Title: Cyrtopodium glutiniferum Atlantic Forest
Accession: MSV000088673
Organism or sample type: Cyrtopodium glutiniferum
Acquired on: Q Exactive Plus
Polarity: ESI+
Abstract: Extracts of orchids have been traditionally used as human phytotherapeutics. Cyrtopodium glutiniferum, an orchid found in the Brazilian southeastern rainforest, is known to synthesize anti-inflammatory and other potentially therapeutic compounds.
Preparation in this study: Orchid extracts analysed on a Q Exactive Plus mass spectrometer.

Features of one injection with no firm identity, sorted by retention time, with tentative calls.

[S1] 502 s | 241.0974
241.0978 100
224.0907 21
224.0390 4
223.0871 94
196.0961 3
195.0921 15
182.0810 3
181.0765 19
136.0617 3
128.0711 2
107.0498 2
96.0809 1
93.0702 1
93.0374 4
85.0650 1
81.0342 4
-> [M+H]+ of C14H12N2O2; best candidate, uncertain: O=C(O)CCc1nccc2c1[nH]c1ccccc12.
Peak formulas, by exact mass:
  81.0342 = C5H5O+
  181.0765 = C12H9N2+ loss of C2H4O2
  195.0921 = C13H11N2+ loss of CH2O2
  223.0871 = C14H11N2O+ loss of H2O
  241.0978 = C14H13N2O2+ (precursor)
Chance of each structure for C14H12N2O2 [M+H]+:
  O=C(O)CCc1nccc2c1[nH]c1ccccc12: 52%
  1-[3-(hydroxymethyl)-9H-pyrido[3,4-b]indol-1-yl]ethanone, CC(=O)c1nc(CO)cc2c1[nH]c1ccccc12: 8%
  3-(5H-pyrido[4,3-b]indol-6-yl)propanoic acid, O=C(O)CCc1cccc2c1[nH]c1ccncc12: 3%
  other: 37%

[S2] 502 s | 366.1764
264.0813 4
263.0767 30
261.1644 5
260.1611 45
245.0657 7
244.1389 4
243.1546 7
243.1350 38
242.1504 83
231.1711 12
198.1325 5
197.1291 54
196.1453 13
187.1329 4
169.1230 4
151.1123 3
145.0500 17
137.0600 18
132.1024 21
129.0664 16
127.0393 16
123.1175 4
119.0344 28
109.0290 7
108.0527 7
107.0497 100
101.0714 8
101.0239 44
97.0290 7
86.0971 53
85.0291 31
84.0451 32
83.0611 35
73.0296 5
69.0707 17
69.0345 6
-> Small ions: 145.0500 C6H9O4+, 132.1024 C6H14NO2+, 129.0664 C5H9N2O2+, 127.0393 C6H7O3+, 119.0344 C4H7O4+, 109.0290 C6H5O2+, 107.0497 C7H7O+, 101.0714 C4H9N2O+, 101.0239 C4H5O3+, 97.0290 C5H5O2+, 86.0971 C5H12N+, 85.0291 C4H5O2+, 84.0451 C4H6NO+, 83.0611 C4H7N2+.

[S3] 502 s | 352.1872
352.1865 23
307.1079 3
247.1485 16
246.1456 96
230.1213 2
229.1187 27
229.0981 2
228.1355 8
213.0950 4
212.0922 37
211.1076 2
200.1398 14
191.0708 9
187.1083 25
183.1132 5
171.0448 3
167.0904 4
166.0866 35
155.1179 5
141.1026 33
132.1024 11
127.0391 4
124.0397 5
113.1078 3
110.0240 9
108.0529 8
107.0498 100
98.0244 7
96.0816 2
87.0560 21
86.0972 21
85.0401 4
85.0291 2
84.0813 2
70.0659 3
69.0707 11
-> Ion C17H26N3O5+, likely [M+H]+ of C17H25N3O5; structure open.
Peak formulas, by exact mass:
  69.0707 = C5H9+
  86.0972 = C5H12N+
  87.0560 = C3H7N2O+
  98.0244 = C4H4NO2+
  107.0498 = C7H7O+
  110.0240 = C5H4NO2+
  124.0397 = C6H6NO2+
  132.1024 = C6H14NO2+
  141.1026 = C7H13N2O+
  155.1179 = C8H15N2O+
  166.0866 = C9H12NO2+
  183.1132 = C9H15N2O2+
  187.1083 = C8H15N2O3+
  191.0708 = C11H11O3+
  200.1398 = C9H18N3O2+
  212.0922 = C10H14NO4+
  228.1355 = C10H18N3O3+
  229.1187 = C10H17N2O4+
  246.1456 = C10H20N3O4+
  352.1865 = C17H26N3O5+ (precursor)

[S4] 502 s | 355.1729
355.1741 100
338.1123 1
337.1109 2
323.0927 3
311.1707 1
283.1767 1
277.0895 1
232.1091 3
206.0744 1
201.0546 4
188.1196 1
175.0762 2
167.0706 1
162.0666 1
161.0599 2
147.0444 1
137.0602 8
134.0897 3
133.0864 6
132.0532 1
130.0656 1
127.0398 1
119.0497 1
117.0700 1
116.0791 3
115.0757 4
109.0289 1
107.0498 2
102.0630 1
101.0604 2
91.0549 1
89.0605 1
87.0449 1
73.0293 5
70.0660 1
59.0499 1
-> Small ions: 162.0666 C8H8N3O+, 133.0864 C6H13O3+, 130.0656 C9H8N+, 127.0398 C6H7O3+, 117.0700 C9H9+, 115.0757 C6H11O2+, 109.0289 C6H5O2+, 107.0498 C7H7O+, 101.0604 C5H9O2+, 91.0549 C7H7+, 89.0605 C4H9O2+, 87.0449 C4H7O2+.

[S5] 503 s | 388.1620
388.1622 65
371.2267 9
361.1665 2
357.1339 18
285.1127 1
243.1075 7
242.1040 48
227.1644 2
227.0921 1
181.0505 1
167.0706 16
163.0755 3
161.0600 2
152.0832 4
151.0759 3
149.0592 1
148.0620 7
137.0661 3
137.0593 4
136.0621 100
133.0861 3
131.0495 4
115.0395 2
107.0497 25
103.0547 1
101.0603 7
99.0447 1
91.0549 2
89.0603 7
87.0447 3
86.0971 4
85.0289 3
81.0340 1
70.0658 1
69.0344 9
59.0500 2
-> [M+H]+ of C18H21N5O5; probably COc1ccc(CNc2ncnc3c2ncn3C2OC(CO)C(O)C2O)cc1 or a near isomer.
Peak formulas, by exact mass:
  69.0344 = C4H5O+
  101.0603 = C5H9O2+
  107.0497 = C7H7O+
  136.0621 = C5H6N5+
  152.0832 = C7H10N3O+
  167.0706 = C9H11O3+
  388.1622 = C18H22N5O5+ (precursor)

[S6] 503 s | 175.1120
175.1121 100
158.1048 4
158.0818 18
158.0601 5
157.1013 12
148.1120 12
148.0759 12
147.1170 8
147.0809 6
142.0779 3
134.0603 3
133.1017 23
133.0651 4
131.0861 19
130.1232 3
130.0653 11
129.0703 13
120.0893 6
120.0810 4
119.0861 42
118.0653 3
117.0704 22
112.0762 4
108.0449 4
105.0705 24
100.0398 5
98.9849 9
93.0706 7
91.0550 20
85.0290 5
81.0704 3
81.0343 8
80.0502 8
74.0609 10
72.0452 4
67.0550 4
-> Losses from the precursor: H2O to 157.1013, CO to 147.1170, C2H2O to 133.1017, C2H6O to 129.0703. Small ions: 133.1017 C10H13+, 133.0651 C9H9O+, 131.0861 C10H11+, 130.0653 C9H8N+, 129.0703 C10H9+, 120.0810 C8H10N+, 119.0861 C9H11+, 118.0653 C8H8N+, 117.0704 C9H9+, 105.0705 C8H9+, 93.0706 C7H9+, 91.0550 C7H7+, 81.0704 C6H9+, 81.0343 C5H5O+, 67.0550 C5H7+.

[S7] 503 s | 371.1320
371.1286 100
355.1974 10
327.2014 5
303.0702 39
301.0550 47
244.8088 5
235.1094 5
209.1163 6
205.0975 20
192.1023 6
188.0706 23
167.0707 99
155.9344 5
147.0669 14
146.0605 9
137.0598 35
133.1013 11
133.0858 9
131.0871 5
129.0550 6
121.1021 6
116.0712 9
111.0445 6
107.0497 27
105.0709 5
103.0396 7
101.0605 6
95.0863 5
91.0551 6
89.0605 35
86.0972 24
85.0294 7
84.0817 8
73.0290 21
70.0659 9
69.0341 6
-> Losses from the precursor: C5H8 to 303.0702. Small ions: 147.0669 C7H7N4+, 146.0605 C9H8NO+, 129.0550 C6H9O3+, 121.1021 C9H13+, 116.0712 C5H10NO2+, 111.0445 C6H7O2+, 107.0497 C7H7O+, 105.0709 C8H9+, 103.0396 C4H7O3+, 101.0605 C5H9O2+, 95.0863 C7H11+, 91.0551 C7H7+, 89.0605 C4H9O2+, 86.0972 C5H12N+, 73.0290 C3H5O2+, 70.0659 C4H8N+, 69.0341 C4H5O+.

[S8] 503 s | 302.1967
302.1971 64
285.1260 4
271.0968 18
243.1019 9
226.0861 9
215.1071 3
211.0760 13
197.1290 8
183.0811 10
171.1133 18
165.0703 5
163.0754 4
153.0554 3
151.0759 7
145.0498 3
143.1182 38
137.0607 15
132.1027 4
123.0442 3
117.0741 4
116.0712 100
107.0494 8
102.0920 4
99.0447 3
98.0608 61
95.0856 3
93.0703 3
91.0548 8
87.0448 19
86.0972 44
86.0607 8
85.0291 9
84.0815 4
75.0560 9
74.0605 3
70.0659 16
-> Ion C15H28NO5+, likely [M+H]+ of C15H27NO5; structure open.
Peak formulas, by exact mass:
  70.0659 = C4H8N+
  85.0291 = C4H5O2+
  86.0607 = C4H8NO+
  86.0972 = C5H12N+
  87.0448 = C4H7O2+
  91.0548 = C7H7+
  98.0608 = C5H8NO+
  102.0920 = C5H12NO+
  107.0494 = C7H7O+
  116.0712 = C5H10NO2+
  132.1027 = C6H14NO2+
  137.0607 = C8H9O2+
  151.0759 = C9H11O2+
  163.0754 = C10H11O2+
  165.0703 = C13H9+
  302.1971 = C15H28NO5+ (precursor)

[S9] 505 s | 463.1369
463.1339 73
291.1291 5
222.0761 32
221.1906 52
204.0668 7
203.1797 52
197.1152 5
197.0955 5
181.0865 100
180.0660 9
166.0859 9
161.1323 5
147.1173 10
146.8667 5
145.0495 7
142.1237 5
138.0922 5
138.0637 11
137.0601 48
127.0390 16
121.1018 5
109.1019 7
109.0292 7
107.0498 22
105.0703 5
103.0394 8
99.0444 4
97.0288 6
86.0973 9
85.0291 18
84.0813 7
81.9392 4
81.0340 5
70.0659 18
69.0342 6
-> Small ions: 147.1173 C11H15+, 121.1018 C9H13+, 109.1019 C8H13+, 109.0292 C6H5O2+, 107.0498 C7H7O+, 105.0703 C8H9+, 103.0394 C4H7O3+, 97.0288 C5H5O2+, 86.0973 C5H12N+, 85.0291 C4H5O2+, 84.0813 C5H10N+, 70.0659 C4H8N+, 69.0342 C4H5O+.

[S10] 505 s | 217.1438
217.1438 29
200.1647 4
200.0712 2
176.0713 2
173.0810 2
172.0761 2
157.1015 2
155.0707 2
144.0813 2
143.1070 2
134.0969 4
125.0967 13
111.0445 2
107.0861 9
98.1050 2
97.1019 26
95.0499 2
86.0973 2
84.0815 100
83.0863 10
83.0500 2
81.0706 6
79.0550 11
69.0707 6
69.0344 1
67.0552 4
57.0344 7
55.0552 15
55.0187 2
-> Small ions: 125.0967 C8H13O+, 97.1019 C7H13+, 84.0815 C5H10N+, 83.0863 C6H11+, 81.0706 C6H9+, 69.0707 C5H9+.

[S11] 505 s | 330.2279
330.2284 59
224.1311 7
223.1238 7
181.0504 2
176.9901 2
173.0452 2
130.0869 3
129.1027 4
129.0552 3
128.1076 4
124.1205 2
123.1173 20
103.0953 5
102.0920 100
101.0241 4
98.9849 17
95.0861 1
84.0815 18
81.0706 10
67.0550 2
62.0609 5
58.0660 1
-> Ion C17H32NO5+, likely [M+H]+ of C17H31NO5; structure open.
Peak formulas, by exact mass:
  62.0609 = C2H8NO+
  81.0706 = C6H9+
  84.0815 = C5H10N+
  102.0920 = C5H12NO+
  123.1173 = C9H15+
  330.2284 = C17H32NO5+ (precursor)
Chance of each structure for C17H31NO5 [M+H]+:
  CCOC(=O)CCC(=O)OC1CC(C)(C)N(CCO)C(C)(C)C1 (in silico): 16%
  CCOC(=O)CCC(=O)OC(C)N1C(C)(C)CC(O)CC1(C)C: 5%
  other: 79%

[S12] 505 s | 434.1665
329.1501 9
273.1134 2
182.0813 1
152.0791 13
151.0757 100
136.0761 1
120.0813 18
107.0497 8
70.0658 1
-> Tentative composition C18H28NO11+. This scan alone may not settle the call.
Peak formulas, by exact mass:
  107.0497 = C7H7O+
  151.0757 = C9H11O2+

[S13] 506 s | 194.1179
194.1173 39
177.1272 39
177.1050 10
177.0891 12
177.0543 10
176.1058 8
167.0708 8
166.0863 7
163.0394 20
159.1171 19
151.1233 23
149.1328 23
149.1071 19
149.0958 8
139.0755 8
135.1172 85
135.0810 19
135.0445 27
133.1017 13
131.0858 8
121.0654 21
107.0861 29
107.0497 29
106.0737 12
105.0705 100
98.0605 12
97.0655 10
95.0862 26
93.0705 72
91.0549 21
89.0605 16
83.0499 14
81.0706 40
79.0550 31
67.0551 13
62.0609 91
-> Ion C11H16NO2+, likely [M+H]+ of C11H15NO2; structure open.
Peak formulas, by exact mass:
  62.0609 = C2H8NO+
  67.0551 = C5H7+
  79.0550 = C6H7+
  81.0706 = C6H9+
  83.0499 = C5H7O+
  91.0549 = C7H7+
  93.0705 = C7H9+
  95.0862 = C7H11+ loss of C4H5NO2
  97.0655 = C6H9O+ loss of C5H7NO
  98.0605 = C5H8NO+ loss of C6H8O
  105.0705 = C8H9+ loss of C3H7NO2
  107.0497 = C7H7O+ loss of C4H9NO
  107.0861 = C8H11+ loss of C3H5NO2
  121.0654 = C8H9O+ loss of C3H7NO
  131.0858 = C10H11+ loss of CH5NO2
  133.1017 = C10H13+ loss of CH3NO2
  135.0445 = C8H7O2+ loss of C3H9N
  135.0810 = C9H11O+ loss of C2H5NO
  135.1172 = C10H15+ loss of CHNO2
  139.0755 = C8H11O2+ loss of C3H5N
  166.0863 = C9H12NO2+ loss of C2H4
  194.1173 = C11H16NO2+ (precursor)

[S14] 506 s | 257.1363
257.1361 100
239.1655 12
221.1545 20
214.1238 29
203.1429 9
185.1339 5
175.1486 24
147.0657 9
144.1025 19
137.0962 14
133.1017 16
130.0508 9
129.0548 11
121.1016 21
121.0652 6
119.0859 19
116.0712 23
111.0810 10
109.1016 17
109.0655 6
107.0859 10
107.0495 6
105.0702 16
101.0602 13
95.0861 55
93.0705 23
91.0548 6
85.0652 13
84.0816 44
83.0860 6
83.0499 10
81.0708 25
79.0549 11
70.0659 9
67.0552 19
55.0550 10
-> Small ions: 147.0657 C6H11O4+, 133.1017 C10H13+, 121.1016 C9H13+, 119.0859 C9H11+, 107.0859 C8H11+, 105.0702 C8H9+, 101.0602 C5H9O2+, 95.0861 C7H11+, 93.0705 C7H9+, 91.0548 C7H7+, 85.0652 C5H9O+, 84.0816 C5H10N+, 83.0860 C6H11+, 79.0549 C6H7+, 70.0659 C4H8N+.

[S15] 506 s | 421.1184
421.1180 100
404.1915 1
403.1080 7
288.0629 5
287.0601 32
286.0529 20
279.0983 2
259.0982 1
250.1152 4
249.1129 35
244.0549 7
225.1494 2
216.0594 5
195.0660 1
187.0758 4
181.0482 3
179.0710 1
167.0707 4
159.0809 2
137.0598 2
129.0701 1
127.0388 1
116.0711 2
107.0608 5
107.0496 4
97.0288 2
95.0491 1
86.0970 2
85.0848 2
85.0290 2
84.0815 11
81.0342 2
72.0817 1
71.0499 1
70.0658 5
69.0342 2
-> Losses from the precursor: H2O to 403.1080. Ranked ion formulas (unconfirmed): C18H21N4O6S+ (89% of fragment height). The first would be C18H20N4O6S as [M+H]+. Assuming C18H21N4O6S+: fragments: 403.1080 C18H19N4O5S+, 287.0601 C12H15O6S+, 279.0983 C13H15N2O5+, 249.1129 C14H17O4+, 244.0549 C12H10N3OS+, 216.0594 C11H10N3S+, 187.0758 C12H11O2+, 167.0707 C9H11O3+, 159.0809 C11H11O+, 137.0598 C8H9O2+, 116.0711 C5H10NO2+, 107.0608 C6H7N2+, 107.0496 C7H7O+, 97.0288 C5H5O2+, 86.0970 C5H12N+, 85.0290 C4H5O2+, 84.0815 C5H10N+, 81.0342 C5H5O+, 70.0658 C4H8N+, 69.0342 C4H5O+.

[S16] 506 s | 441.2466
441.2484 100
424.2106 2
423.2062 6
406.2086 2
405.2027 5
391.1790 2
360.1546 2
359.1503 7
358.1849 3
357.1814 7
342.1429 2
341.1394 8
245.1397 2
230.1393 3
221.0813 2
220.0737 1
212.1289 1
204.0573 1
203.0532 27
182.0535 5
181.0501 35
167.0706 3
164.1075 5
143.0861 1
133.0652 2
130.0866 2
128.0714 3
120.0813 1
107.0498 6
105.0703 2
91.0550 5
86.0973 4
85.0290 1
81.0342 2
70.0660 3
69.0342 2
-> Small ions: 164.1075 C10H14NO+, 130.0866 C6H12NO2+, 128.0714 C6H10NO2+, 107.0498 C7H7O+, 105.0703 C8H9+, 91.0550 C7H7+, 86.0973 C5H12N+, 81.0342 C5H5O+, 69.0342 C4H5O+.
